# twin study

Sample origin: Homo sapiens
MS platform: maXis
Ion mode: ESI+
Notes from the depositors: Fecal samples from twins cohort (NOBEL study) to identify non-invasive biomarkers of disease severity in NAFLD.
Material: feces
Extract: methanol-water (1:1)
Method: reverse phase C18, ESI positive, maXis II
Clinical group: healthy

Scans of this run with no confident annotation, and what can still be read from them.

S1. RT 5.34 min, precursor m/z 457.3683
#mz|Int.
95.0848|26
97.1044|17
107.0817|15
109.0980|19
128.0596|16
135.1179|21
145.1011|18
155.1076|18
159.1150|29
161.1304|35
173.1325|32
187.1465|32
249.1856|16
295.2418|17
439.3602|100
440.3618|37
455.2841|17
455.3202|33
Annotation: Tentative composition C30H49O3+.

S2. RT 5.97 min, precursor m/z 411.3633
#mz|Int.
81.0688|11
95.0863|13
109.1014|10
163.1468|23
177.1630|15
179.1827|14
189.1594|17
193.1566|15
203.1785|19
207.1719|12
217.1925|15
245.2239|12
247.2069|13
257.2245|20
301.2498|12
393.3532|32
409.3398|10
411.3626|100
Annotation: Small ions: 109.1014 C8H13+.

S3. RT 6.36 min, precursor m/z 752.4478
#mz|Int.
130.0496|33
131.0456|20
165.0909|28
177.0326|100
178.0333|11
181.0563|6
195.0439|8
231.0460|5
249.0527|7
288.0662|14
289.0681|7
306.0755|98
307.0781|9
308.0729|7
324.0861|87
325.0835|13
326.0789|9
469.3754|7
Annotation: Small ions: 165.0909 C10H13O2+, 130.0496 C5H8NO3+.

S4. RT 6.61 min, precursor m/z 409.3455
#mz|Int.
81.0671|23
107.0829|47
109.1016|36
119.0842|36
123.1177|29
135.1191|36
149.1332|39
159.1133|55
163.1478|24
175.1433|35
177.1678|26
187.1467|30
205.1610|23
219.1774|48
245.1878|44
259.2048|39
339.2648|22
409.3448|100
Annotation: Tentative composition C29H45O+. This ion alone may not settle the call. Much of the strong signal is not assigned to this ion.

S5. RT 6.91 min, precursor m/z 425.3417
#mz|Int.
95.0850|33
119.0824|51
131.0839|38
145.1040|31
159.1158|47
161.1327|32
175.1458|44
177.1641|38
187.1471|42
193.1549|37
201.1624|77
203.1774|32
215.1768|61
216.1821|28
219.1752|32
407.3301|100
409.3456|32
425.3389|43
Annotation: Ion formula C29H45O2+; adduct and structure open. This scan alone may not settle the call.

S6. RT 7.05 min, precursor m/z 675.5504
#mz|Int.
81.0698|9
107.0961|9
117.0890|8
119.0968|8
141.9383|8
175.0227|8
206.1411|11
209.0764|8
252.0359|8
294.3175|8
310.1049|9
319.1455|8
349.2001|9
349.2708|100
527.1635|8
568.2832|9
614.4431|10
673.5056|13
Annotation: Small ions: 81.0698 C6H9+.

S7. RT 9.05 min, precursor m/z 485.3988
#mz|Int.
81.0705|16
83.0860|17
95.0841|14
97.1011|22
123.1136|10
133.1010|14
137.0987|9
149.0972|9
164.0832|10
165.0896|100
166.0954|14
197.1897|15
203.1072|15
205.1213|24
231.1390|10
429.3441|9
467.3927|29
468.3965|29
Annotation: Tentative composition C32H53O3+.
Fragment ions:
- m/z 205.1213 C13H17O2+
- m/z 197.1897 C13H25O+
- m/z 165.0896 C10H13O2+
- m/z 133.1010 C10H13+
- m/z 97.1011 C7H13+
- m/z 83.0860 C6H11+
- m/z 81.0705 C6H9+

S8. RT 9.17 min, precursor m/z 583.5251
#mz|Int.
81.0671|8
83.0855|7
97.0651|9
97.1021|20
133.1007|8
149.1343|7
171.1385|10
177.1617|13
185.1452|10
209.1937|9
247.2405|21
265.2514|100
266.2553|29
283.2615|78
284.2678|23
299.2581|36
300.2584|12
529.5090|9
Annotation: Small ions: 133.1007 C10H13+, 97.0651 C6H9O+, 83.0855 C6H11+.
